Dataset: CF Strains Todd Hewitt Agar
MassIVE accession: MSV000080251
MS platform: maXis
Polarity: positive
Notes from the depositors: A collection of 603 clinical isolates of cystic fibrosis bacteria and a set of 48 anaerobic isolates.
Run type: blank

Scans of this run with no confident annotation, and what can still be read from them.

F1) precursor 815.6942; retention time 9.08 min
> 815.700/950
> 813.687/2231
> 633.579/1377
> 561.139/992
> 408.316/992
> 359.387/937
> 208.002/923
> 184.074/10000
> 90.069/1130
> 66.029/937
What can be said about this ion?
Tentatively the lipid SM 42:1;O2 (C47H95N2O6P, [M+H]+).

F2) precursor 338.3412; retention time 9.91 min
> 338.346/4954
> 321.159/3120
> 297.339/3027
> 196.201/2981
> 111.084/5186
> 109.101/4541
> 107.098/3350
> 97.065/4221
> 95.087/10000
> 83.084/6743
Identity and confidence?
Ion formula probably C22H44NO+. Some main peaks are unassigned, so the spectrum may be mixed.

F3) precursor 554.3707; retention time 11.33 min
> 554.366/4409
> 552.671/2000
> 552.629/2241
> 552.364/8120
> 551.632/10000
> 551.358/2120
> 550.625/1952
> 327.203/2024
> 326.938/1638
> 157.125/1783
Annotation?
No confident match or formula.

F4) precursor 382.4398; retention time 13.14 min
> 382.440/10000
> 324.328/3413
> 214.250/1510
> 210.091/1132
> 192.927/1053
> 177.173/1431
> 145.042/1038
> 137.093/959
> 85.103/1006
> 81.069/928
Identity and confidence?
Ion formula probably C26H56N+.
